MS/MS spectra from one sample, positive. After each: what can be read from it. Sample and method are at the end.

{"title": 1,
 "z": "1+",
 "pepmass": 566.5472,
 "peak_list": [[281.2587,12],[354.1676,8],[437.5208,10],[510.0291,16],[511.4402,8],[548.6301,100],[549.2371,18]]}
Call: Composition C36H72NO3+; not identified further. This scan alone may not settle the call. Retention time: 58.4 min.

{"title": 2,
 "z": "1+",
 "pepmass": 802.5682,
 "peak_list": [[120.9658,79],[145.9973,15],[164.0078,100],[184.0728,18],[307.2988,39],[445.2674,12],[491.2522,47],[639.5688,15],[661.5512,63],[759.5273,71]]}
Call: Ion formula probably C45H82NNaO7P+. (p = 0.88). Retention time: 59.6 min.
Peak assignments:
145.9973 C2H6NNaO3P+
164.0078 C2H8NNaO4P+
307.2988 C21H39O+
445.2674 C21H43NaO6P+
491.2522 C25H41NaO6P+
759.5273 C43H77NaO7P+ (C2H5N lost)

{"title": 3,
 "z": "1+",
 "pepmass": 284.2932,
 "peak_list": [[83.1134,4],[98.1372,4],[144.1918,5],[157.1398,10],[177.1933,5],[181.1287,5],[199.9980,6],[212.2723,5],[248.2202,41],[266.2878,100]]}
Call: Ion formula probably C18H38NO+. Retention time: 59.8 min.

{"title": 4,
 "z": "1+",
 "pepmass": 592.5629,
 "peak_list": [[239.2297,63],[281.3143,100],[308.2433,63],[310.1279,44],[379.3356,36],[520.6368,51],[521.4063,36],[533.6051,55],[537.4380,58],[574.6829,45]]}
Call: Composition C38H74NO3+; not identified further. This scan alone may not settle the call. Some main peaks are unassigned, so the spectrum may be mixed. Retention time: 59.2 min.

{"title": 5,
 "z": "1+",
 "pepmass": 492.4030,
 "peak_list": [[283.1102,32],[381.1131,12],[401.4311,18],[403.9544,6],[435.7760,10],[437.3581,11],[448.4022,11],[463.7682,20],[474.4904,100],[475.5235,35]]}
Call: Ion formula probably C30H54NO4+. This scan alone may not settle the call. Some main peaks are unassigned, so the spectrum may be mixed. Retention time: 58.8 min.

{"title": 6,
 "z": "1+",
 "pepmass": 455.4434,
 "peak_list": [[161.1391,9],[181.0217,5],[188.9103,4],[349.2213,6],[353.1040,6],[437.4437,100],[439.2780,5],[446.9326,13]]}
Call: Ion formula probably C29H59O3+. This scan alone may not settle the call. Retention time: 59.4 min.

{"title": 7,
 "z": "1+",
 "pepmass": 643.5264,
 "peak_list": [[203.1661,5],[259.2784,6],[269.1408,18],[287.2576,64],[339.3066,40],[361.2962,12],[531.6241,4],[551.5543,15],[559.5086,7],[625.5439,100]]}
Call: Composition C41H71O5+; not identified further. This scan alone may not settle the call. Retention time: 59.0 min.

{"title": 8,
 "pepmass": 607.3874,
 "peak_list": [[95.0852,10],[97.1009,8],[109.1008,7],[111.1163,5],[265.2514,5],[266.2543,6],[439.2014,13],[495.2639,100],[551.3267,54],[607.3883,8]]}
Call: Ion C38H56O4P+, likely [M+H]+ of C38H55O4P; structure open. (p = 0.81). Retention time: 58.4 min.
Possible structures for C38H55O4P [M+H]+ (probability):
CC(C)(C)c1ccc(OP(=O)(Oc2ccc(C(C)(C)C)cc2C(C)(C)C)Oc2ccc(C(C)(C)C)cc2C(C)(C)C)cc1 (in silico) 15%
(2-tert-butylphenyl) bis(2,4-ditert-butylphenyl) phosphate, CC(C)(C)c1ccc(OP(=O)(Oc2ccccc2C(C)(C)C)Oc2ccc(C(C)(C)C)cc2C(C)(C)C)c(C(C)(C)C)c1 6%
none of these 79%
Peak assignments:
95.0852 C7H11+
97.1009 C7H13+
109.1008 C8H13+
111.1163 C8H15+
265.2514 C18H33O+
439.2014 C26H32O4P+ (C12H24 lost)
495.2639 C30H40O4P+ (C8H16 lost)
551.3267 C34H48O4P+ (C4H8 lost)
607.3883 C38H56O4P+ precursor

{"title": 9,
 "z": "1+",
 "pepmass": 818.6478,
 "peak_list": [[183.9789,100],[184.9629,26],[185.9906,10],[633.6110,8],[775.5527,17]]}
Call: Ion formula probably C47H89NNaO8+. This ion alone may not settle the call. Retention time: 59.8 min.

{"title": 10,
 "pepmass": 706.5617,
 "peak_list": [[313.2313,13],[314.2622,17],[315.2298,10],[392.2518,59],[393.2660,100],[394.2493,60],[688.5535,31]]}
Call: Ion formula probably C39H79NO7P+. What was isolated is the M+2 isotope of that ion. Retention time: 59.6 min.

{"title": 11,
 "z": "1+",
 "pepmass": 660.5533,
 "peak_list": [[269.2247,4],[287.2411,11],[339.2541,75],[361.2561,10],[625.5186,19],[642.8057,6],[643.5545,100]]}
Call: Composition C41H74NO5+; not identified further. This scan alone may not settle the call. (p = 0.98). Retention time: 58.8 min.
Peak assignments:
269.2247 C20H29+
339.2541 C23H33NO+•
625.5186 C41H69O4+ (H2O + NH3 lost)
643.5545 C41H73NO4+•

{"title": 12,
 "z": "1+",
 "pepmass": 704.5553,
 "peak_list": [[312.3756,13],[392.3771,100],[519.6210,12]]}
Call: Ion formula probably C39H79NO7P+. This scan alone may not settle the call. Retention time: 59.5 min.

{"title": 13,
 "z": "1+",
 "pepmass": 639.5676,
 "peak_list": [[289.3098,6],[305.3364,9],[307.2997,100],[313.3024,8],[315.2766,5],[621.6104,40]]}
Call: Ion formula probably C43H75O3+. Retention time: 59.6 min.
Peak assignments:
307.2997 C21H39O+

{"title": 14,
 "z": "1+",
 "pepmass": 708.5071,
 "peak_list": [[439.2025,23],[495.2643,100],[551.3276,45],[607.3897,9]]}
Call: Ranked ion formulas (unconfirmed): C44H71NO4P+ (score 0.10, explains 100%). Retention time: 59.2 min.

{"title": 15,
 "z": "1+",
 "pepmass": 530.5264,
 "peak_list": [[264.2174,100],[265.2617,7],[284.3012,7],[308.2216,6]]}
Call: Ion formula probably C36H68NO+. This scan alone may not settle the call. Retention time: 58.4 min.

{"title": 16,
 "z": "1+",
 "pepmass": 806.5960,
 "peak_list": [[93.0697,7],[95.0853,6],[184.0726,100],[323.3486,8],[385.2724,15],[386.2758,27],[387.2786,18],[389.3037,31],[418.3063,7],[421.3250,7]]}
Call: By mass alone: 95.0853 C7H11+, 93.0697 C7H9+. Retention time: 59.8 min.

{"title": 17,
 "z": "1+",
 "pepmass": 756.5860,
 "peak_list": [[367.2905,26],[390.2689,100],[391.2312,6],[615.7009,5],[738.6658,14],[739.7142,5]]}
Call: Ion formula probably C43H83NO7P+. (p = 0.75). Retention time: 59.9 min.

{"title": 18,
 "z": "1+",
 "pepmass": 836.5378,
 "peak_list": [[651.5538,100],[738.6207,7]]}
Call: Composition C46H79NO10P+; not identified further. This scan alone may not settle the call. (p = 0.98). Retention time: 59.6 min.
Peak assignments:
651.5538 C40H75O6+ (C6H4NO4P lost)

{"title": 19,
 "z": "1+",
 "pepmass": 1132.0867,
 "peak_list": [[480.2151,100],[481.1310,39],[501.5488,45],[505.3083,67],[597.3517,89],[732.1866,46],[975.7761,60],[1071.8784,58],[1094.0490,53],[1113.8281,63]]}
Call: Ion formula probably C72H143N2O6+. This ion alone may not settle the call. Retention time: 58.5 min.

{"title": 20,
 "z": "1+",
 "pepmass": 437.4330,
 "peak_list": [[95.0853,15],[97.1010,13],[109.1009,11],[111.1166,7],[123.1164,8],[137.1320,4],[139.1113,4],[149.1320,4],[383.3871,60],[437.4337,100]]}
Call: Ion formula probably C29H57O2+. This ion alone may not settle the call. (p = 0.60). Retention time: 59.3 min.
Peak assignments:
95.0853 C7H11+
97.1010 C7H13+
109.1009 C8H13+
111.1166 C8H15+
123.1164 C9H15+
137.1320 C10H17+
139.1113 C9H15O+
149.1320 C11H17+
383.3871 C25H51O2+ (C4H6 lost)
437.4337 C29H57O2+ precursor

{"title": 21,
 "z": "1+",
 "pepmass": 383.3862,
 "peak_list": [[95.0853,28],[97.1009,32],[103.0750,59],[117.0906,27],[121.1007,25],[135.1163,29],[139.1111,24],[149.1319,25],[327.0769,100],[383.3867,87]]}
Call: Ion C25H51O2+, likely [M+H]+ of C25H50O2; structure open. (p = 0.87). Retention time: 59.3 min.
Possible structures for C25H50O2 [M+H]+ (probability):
Methyl tetracosanoate, CCCCCCCCCCCCCCCCCCCCCCCC(=O)OC 38%
none of these 62%
Peak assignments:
95.0853 C7H11+
97.1009 C7H13+
103.0750 C5H11O2+
117.0906 C6H13O2+
121.1007 C9H13+
135.1163 C10H15+
139.1111 C9H15O+
149.1319 C11H17+
383.3867 C25H51O2+ precursor

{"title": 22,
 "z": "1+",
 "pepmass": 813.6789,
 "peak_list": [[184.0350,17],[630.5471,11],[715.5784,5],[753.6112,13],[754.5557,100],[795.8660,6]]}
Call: Ion formula probably C47H94N2O6P+. This scan alone may not settle the call. Some main peaks are unassigned, so the spectrum may be mixed. Retention time: 59.8 min.

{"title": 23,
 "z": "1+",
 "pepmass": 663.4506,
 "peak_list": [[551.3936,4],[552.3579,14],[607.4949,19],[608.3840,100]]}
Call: Composition C42H64O4P+; not identified further. This scan alone may not settle the call. Some main peaks are unassigned, so the spectrum may be mixed. Retention time: 59.3 min.

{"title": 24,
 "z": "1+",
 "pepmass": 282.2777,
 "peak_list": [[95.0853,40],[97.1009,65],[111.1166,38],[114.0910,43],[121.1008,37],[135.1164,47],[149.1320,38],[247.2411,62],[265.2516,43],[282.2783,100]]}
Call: A weak lead: FA 18:1 amide, C18H35NO, [M+H]+. (p = 0.53). Retention time: 59.5 min.
Peak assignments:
95.0853 C7H11+ (C11H25NO lost)
97.1009 C7H13+ (C11H23NO lost)
111.1166 C8H15+ (C10H21NO lost)
114.0910 C6H12NO+ (C12H24 lost)
121.1008 C9H13+ (C9H23NO lost)
135.1164 C10H15+ (C8H21NO lost)
149.1320 C11H17+ (C7H19NO lost)
247.2411 C18H31+ (H2O + NH3 lost)
265.2516 C18H33O+ (NH3 lost)
282.2783 C18H36NO+ precursor

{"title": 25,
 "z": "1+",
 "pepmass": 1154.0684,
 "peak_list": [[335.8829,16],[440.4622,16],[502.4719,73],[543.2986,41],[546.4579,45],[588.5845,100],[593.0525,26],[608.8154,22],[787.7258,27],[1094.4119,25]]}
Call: Ion formula probably C72H142N2NaO6+. This ion alone may not settle the call. Retention time: 58.5 min.

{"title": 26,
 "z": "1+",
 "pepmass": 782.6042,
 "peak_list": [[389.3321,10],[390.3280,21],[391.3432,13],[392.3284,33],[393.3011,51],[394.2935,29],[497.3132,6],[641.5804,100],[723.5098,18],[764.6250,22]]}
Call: Ion formula probably C45H85NO7P+. This scan alone may not settle the call. (p = 0.72). Retention time: 59.4 min.
Peak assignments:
391.3432 C25H45NO2+•
393.3011 C27H39NO+•
394.2935 C23H40NO4+

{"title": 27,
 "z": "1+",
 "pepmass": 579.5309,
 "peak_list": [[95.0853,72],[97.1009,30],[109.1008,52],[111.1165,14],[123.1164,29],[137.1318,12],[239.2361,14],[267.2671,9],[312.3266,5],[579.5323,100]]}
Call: Ion formula probably C37H71O4+. Retention time: 59.1 min.
Peak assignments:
95.0853 C7H11+
97.1009 C7H13+
109.1008 C8H13+
111.1165 C8H15+
123.1164 C9H15+
137.1318 C10H17+
239.2361 C16H31O+
267.2671 C18H35O+
579.5323 C37H71O4+ precursor

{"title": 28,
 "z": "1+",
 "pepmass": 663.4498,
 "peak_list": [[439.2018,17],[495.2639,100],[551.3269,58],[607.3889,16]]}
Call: [M+H]+ of C42H63O4P, probably Tris(2,4-di-tert-butylphenyl)phosphate, CC(C)(C)c1ccc(OP(=O)(Oc2ccc(C(C)(C)C)cc2C(C)(C)C)Oc2ccc(C(C)(C)C)cc2C(C)(C)C)c(C(C)(C)C)c1. (p = 0.80). Retention time: 59.7 min.
Possible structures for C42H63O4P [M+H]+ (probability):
Tris(2,4-di-tert-butylphenyl)phosphate, CC(C)(C)c1ccc(OP(=O)(Oc2ccc(C(C)(C)C)cc2C(C)(C)C)Oc2ccc(C(C)(C)C)cc2C(C)(C)C)c(C(C)(C)C)c1 80%
tris(3,5-ditert-butylphenyl) phosphate, CC(C)(C)c1cc(OP(=O)(Oc2cc(C(C)(C)C)cc(C(C)(C)C)c2)Oc2cc(C(C)(C)C)cc(C(C)(C)C)c2)cc(C(C)(C)C)c1 4%
none of these 16%
Peak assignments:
439.2018 C26H32O4P+
495.2639 C30H40O4P+ (C12H24 lost)
551.3269 C34H48O4P+ (C8H16 lost)
607.3889 C38H56O4P+ (C4H8 lost)

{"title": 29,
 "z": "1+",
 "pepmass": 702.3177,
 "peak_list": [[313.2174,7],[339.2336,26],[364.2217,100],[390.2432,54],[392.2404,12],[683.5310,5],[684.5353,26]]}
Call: Ranked ion formulas (unconfirmed): C39H48N3O7S+ (score 0.10, explains 74%). Retention time: 58.9 min.

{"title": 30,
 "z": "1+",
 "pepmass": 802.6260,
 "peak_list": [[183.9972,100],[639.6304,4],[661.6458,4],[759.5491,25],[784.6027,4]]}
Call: Ion formula probably C45H89NO8P+. This scan alone may not settle the call. Some main peaks are unassigned, so the spectrum may be mixed. Retention time: 58.6 min.

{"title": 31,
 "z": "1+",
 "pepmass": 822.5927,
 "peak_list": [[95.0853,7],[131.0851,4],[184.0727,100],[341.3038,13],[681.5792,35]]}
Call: Ion formula probably C47H85NO8P+. (p = 0.80). Retention time: 58.7 min.
Peak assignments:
95.0853 C7H11+
131.0851 C10H11+
184.0727 C5H15NO4P+
341.3038 C21H41O3+
681.5792 C45H77O4+ (C2H8NO4P lost)

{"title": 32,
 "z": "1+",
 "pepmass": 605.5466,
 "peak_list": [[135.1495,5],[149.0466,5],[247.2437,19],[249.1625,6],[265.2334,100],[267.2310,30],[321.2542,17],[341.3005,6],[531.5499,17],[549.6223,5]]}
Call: Ion formula probably C39H73O4+. Retention time: 59.4 min.

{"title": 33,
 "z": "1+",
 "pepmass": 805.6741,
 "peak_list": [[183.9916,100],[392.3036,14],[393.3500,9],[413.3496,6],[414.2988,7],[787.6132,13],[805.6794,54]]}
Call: Ion formula probably C45H94N2O7P+. This scan alone may not settle the call. (p = 0.70). Retention time: 58.5 min.
Peak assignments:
183.9916 C7H5O4P+•
393.3500 C29H45+
414.2988 C26H40NO3+
805.6794 C45H94N2O7P+ precursor

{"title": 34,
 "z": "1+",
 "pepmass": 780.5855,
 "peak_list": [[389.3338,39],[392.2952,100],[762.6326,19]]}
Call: Ion formula probably C45H83NO7P+. Retention time: 59.6 min.
Peak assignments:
392.2952 C27H38NO+

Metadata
Species: Mus musculus
Acquired on: LTQ Orbitrap Velos
Extract: MPLEx chloroform/methanol, lipid phase
Treatment: mock (PBS)
Time: 4 days
Method: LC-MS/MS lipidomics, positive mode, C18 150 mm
Strain: C57BL/6J
Material: brain cortex
Study: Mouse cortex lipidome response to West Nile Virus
